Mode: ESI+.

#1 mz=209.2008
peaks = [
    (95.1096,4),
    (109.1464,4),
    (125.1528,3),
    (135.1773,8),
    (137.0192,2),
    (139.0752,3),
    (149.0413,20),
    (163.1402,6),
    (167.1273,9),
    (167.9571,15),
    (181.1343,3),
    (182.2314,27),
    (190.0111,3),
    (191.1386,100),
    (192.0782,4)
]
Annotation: Ion formula probably C13H25N2+. A better scan would help confirm this. Much of the strong signal is not assigned to this ion. RT 4800 s.

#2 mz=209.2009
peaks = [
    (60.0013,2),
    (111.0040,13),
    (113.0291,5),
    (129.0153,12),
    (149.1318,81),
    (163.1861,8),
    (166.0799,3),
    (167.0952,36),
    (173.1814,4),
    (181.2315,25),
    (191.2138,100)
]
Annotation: Ion formula probably C13H25N2+. A better scan would help confirm this. Much of the strong signal is not assigned to this ion. RT 4674 s.

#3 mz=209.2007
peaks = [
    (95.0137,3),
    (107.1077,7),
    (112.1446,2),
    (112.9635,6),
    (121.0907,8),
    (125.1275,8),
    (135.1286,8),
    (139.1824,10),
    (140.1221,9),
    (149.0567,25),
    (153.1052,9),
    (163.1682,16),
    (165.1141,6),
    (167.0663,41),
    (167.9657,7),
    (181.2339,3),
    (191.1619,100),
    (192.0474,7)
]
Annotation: Ion formula C13H25N2+; adduct and structure open. A better scan would help confirm this. Much of the strong signal is not assigned to this ion. RT 4737 s.

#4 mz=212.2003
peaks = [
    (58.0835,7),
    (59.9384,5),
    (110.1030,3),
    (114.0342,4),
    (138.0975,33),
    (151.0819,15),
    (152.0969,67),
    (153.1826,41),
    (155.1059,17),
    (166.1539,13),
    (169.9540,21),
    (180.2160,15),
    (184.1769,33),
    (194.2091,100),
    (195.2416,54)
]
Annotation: Ion formula probably C13H26NO+. Much of the strong signal is not assigned to this ion. RT 4705 s.

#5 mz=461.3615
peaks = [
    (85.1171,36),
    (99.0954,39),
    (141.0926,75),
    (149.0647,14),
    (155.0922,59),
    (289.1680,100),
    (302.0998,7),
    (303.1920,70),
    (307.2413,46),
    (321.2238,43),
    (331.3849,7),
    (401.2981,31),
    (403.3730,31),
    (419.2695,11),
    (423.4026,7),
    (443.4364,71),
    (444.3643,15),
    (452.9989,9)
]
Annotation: Ion formula probably C29H49O4+. A better scan would help confirm this. Much of the strong signal is not assigned to this ion. RT 4729 s.

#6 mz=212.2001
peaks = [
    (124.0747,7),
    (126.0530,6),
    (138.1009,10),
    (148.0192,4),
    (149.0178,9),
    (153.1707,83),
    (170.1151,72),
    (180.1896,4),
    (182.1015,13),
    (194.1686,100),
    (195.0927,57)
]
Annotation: Ion formula probably C13H26NO+. Much of the strong signal is not assigned to this ion. RT 4766 s.

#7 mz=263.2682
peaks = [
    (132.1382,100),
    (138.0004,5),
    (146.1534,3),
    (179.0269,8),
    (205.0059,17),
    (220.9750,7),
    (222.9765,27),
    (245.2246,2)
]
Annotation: Ion formula probably C14H35N2O2+. RT 4710 s.
Peaks:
  132.1382 = C7H18NO+ (loss of C7H17NO)

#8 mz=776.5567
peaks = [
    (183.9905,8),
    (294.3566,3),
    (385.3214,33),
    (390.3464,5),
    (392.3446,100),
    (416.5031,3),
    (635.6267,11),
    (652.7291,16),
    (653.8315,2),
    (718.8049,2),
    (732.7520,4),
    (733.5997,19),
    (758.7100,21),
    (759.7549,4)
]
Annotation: Ion formula C45H79NO7P+; adduct and structure open. Likely class: Glycerophospholipids. A better scan would help confirm this. RT 4723 s.

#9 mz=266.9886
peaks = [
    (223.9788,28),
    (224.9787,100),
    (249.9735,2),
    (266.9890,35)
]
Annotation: Reads as inorganic or metal-containing ion. RT 4725 s.

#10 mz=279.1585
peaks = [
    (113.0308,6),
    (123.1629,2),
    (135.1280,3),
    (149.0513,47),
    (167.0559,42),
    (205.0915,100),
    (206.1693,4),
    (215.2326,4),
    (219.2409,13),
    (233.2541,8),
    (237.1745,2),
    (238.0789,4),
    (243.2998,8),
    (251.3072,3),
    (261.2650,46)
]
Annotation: Ion formula probably C16H23O4+. A better scan would help confirm this. Much of the strong signal is not assigned to this ion. RT 4678 s.

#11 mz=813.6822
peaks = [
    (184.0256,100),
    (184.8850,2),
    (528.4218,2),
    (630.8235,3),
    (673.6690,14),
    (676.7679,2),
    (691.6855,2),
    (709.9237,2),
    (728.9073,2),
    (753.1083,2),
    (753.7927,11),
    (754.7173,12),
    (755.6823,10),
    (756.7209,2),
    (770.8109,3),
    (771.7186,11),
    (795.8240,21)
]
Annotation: Ion formula probably C47H94N2O6P+. RT 4819 s.

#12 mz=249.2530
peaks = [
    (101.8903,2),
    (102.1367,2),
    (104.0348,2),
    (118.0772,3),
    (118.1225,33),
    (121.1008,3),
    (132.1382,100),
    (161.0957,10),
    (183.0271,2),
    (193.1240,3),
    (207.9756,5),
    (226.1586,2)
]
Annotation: Fragments with one fitting formula: 132.1382 C7H18NO+, 118.1225 C6H16NO+. RT 4692 s.

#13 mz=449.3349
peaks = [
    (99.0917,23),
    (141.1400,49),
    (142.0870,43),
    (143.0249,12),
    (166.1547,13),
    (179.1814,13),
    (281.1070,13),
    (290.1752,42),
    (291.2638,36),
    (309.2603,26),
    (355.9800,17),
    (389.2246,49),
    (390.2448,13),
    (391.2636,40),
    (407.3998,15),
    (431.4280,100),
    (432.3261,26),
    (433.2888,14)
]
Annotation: Fragments with one fitting formula: 142.0870 C7H12NO2+, 99.0917 C5H11N2+. RT 4841 s.

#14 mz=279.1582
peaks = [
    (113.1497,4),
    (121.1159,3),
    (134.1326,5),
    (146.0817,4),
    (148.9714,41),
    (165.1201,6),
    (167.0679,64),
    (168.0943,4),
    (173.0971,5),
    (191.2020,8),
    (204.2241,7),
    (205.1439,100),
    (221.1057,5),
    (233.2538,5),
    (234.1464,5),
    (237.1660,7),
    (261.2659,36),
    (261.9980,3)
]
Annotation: Ion formula probably C16H23O4+. Much of the strong signal is not assigned to this ion. RT 4738 s.

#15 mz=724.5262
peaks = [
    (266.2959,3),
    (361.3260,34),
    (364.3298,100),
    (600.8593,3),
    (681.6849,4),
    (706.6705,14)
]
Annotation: Ion formula C41H75NO7P+; adduct and structure open. A better scan would help confirm this. Much of the strong signal is not assigned to this ion. RT 4730 s.

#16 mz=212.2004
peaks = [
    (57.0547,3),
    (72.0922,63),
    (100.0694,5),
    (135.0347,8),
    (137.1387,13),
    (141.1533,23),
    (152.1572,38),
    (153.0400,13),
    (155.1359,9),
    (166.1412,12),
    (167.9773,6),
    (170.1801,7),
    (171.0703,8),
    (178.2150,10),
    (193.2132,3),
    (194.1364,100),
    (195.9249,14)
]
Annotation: Ion formula probably C13H26NO+. Much of the strong signal is not assigned to this ion. RT 4825 s.

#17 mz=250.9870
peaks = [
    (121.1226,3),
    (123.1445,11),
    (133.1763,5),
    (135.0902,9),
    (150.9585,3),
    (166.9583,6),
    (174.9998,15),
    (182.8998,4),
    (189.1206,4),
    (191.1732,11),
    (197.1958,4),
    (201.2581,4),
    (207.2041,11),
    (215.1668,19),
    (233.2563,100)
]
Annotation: Reads as inorganic or metal-containing ion. A better scan would help confirm this. RT 4721 s.

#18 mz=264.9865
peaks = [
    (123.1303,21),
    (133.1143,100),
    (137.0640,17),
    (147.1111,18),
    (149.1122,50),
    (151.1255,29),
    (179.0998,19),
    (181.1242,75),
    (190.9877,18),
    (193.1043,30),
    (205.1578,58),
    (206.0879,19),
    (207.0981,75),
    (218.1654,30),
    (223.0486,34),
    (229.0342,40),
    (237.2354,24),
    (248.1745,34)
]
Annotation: Losses from the precursor: C2H2O3 to 190.9877. RT 4816 s.

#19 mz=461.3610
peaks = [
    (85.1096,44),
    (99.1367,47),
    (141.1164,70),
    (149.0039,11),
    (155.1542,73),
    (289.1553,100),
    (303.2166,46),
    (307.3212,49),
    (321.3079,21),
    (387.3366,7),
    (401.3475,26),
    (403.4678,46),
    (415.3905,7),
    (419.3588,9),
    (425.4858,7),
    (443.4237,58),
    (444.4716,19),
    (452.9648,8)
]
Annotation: Ion formula C29H49O4+; adduct and structure open. A better scan would help confirm this. Much of the strong signal is not assigned to this ion. RT 4669 s.

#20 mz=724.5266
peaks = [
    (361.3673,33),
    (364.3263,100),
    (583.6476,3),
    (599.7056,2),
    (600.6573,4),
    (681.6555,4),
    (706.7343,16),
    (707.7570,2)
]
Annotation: Ion formula C41H75NO7P+; adduct and structure open. Likely class: Glycerophospholipids. A better scan would help confirm this. RT 4668 s.

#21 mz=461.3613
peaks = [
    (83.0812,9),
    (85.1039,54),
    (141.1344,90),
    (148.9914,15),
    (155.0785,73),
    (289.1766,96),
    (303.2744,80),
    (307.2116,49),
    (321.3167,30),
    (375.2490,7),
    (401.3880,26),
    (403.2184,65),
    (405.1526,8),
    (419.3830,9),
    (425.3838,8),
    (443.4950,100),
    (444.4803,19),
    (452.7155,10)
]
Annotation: Ion formula probably C29H49O4+. A better scan would help confirm this. Much of the strong signal is not assigned to this ion. RT 4791 s.

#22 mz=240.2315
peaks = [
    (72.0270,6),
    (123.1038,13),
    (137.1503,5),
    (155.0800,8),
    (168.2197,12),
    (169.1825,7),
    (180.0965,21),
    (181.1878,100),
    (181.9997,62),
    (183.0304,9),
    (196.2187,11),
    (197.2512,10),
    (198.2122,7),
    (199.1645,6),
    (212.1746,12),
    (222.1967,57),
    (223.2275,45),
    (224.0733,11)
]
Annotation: Ion formula probably C15H30NO+. Much of the strong signal is not assigned to this ion. RT 4837 s.

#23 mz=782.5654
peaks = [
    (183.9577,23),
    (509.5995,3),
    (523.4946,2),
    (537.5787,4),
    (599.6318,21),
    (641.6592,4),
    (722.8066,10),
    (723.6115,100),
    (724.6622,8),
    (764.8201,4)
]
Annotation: Ion formula probably C44H81NO8P+. A better scan would help confirm this. Much of the strong signal is not assigned to this ion. RT 4824 s.

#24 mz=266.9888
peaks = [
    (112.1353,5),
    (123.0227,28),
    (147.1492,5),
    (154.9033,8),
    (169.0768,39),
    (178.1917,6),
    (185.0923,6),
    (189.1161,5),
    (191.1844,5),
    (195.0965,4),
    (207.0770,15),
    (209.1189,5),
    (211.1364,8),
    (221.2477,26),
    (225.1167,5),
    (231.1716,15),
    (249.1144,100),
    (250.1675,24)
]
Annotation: Reads as inorganic or metal-containing ion. A better scan would help confirm this. RT 4666 s.

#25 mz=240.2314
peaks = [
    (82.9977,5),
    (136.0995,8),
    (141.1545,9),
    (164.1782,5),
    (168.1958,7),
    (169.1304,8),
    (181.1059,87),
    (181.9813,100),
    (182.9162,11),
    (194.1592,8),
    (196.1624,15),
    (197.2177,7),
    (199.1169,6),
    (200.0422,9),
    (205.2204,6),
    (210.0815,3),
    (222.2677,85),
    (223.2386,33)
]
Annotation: Ion formula probably C15H30NO+. Much of the strong signal is not assigned to this ion. RT 4712 s.

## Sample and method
Species: Papio anubis
Instrument: LTQ Orbitrap Velos (Thermo Scientific)
Study design: Study of how moderate maternal nutrient restriction causing intrauterine growth restriction affects fetal baboon cardiac tissue. Lipidomics of fetal heart tissue was done, with fetuses from control-fed or 70% diet-restricted mothers.
This injection: material: fetal cardiac tissue
Title: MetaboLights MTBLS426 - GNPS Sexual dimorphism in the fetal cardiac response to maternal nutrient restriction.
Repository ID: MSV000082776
